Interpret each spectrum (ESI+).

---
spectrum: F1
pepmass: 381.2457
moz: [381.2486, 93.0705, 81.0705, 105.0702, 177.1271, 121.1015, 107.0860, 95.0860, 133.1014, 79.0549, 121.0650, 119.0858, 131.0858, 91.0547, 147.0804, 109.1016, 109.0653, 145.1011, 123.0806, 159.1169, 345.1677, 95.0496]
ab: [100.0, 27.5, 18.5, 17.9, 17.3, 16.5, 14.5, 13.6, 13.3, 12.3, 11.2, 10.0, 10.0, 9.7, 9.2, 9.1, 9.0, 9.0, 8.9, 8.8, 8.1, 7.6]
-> Fragments with one fitting formula: 159.1169 C12H15+, 147.0804 C10H11O+, 145.1011 C11H13+, 133.1014 C10H13+, 131.0858 C10H11+, 123.0806 C8H11O+, 121.1015 C9H13+, 121.0650 C8H9O+, 119.0858 C9H11+, 109.1016 C8H13+, 109.0653 C7H9O+, 107.0860 C8H11+, 105.0702 C8H9+, 95.0860 C7H11+, 95.0496 C6H7O+, 93.0705 C7H9+, 91.0547 C7H7+, 81.0705 C6H9+, 79.0549 C6H7+. Retention time: 8.3 min.

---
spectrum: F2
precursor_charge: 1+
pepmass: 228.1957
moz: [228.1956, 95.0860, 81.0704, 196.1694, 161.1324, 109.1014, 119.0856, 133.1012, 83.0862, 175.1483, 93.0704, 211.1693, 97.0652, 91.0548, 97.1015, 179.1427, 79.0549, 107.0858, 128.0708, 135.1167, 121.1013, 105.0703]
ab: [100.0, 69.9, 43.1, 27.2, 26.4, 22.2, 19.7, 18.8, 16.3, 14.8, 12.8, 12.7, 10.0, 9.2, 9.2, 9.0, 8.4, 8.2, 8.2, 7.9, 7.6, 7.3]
ann: ["precursor", "C7H11+", "C6H9+", "C12H22NO+", "C12H17+", "C8H13+", "C9H11+", "C10H13+", "C6H11+", "C13H19+", "C7H9+", "C13H23O2+", "C6H9O+", "C7H7+", "C7H13+", "C12H19O+", "C6H7+", "C8H11+", "C6H10NO2+", "C10H15+", "C9H13+", "C8H9+"]
-> Likely formula C13H25NO2 ([M+H]+, ion C13H26NO2+). Confidence 0.89. Retention time: 8.3 min.

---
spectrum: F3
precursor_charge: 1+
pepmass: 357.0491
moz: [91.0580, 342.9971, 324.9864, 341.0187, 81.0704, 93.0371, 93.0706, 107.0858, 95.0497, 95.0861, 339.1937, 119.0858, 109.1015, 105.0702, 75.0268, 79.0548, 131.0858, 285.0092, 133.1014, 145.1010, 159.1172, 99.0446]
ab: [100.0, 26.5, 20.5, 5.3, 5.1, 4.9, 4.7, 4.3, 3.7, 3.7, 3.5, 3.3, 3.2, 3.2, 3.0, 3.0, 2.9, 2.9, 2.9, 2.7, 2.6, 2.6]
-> Fragments with one fitting formula: 81.0704 C6H9+. Ranked ion formulas (unconfirmed): C15H18ClN2O2S2+ (71% of fragment height). Retention time: 8.3 min.

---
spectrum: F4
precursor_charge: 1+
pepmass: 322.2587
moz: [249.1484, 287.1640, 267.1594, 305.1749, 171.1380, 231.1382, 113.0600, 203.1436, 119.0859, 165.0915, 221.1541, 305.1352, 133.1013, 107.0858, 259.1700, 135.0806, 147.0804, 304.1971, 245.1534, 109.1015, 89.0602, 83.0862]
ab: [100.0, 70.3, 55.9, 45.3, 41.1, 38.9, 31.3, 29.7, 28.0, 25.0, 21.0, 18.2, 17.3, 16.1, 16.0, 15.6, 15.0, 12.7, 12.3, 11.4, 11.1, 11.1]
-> Tentative composition C16H36NO5+. This scan alone may not settle the call. Some main peaks are unassigned, so the spectrum may be mixed. Retention time: 8.4 min.

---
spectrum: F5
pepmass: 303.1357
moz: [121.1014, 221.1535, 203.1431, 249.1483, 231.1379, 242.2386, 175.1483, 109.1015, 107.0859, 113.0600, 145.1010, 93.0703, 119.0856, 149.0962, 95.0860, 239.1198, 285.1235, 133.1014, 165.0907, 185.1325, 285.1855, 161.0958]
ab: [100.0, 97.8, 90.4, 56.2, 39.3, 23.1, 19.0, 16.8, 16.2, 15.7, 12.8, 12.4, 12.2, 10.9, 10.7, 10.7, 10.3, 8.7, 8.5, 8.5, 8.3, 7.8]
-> Precursor loses CH2O2 + H2O to 239.1198. Fragments with one fitting formula: 149.0962 C10H13O+, 133.1014 C10H13+, 121.1014 C9H13+, 119.0856 C9H11+, 113.0600 C6H9O2+, 109.1015 C8H13+, 107.0859 C8H11+, 95.0860 C7H11+, 93.0703 C7H9+. Ranked ion formulas (unconfirmed): C14H24O5P+ (68% of fragment height). Retention time: 8.8 min.

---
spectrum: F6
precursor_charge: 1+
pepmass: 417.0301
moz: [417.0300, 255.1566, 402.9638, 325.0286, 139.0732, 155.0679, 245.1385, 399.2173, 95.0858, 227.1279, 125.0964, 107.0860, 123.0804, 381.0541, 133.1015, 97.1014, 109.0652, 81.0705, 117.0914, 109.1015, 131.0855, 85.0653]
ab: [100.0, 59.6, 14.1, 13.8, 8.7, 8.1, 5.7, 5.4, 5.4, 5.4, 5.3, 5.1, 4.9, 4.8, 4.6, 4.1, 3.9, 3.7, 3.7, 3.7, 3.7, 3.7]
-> Fragments with one fitting formula: 133.1015 C10H13+, 131.0855 C10H11+, 125.0964 C8H13O+, 123.0804 C8H11O+, 117.0914 C6H13O2+, 109.1015 C8H13+, 109.0652 C7H9O+, 107.0860 C8H11+, 97.1014 C7H13+, 95.0858 C7H11+, 85.0653 C5H9O+, 81.0705 C6H9+. Retention time: 8.8 min.

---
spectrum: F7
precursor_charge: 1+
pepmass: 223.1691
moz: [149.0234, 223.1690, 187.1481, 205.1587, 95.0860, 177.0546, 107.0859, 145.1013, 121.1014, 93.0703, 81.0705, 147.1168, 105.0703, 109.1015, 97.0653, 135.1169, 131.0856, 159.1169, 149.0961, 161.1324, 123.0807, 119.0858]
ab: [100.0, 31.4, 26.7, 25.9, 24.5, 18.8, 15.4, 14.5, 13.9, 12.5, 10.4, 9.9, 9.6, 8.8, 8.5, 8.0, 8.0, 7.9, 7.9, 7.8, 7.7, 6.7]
ann: [null, "precursor", "C14H19+", "C14H21O+", "C7H11+", null, "C8H11+", "C11H13+", "C9H13+", "C7H9+", "C6H9+", "C11H15+", "C8H9+", "C8H13+", "C6H9O+", "C10H15+", null, "C12H15+", "C10H13O+", "C12H17+", "C8H11O+", "C9H11+"]
-> Likely formula C14H22O2 ([M+H]+, ion C14H23O2+). Confidence 0.74. Retention time: 8.9 min.

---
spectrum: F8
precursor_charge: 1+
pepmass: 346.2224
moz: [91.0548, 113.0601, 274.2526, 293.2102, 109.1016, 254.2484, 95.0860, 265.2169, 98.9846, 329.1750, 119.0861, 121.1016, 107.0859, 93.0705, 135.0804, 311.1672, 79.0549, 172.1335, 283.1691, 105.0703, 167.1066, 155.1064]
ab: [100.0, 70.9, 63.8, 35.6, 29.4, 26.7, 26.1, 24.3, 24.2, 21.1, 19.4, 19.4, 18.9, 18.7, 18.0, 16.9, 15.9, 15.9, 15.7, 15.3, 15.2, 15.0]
ann: ["C7H7+", "C6H9O2+", null, null, "C8H13+", null, "C7H11+", null, null, null, "C9H11+", "C9H13+", "C8H11+", "C7H9+", "C9H11O+", null, "C6H7+", "C9H18NO2+", null, "C8H9+", "C10H15O2+", "C9H15O2+"]
-> Tentative composition C17H32NO6+. This scan alone may not settle the call. Confidence 0.78. Retention time: 9.0 min.

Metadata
Source given for the study: environmental samples
Acquired on: Q Exactive
Preparation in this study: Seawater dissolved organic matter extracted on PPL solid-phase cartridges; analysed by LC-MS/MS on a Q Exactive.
Extract: PPL solid phase extraction
Material: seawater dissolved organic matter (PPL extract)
Setting: coastal survey (SMART)
Dataset: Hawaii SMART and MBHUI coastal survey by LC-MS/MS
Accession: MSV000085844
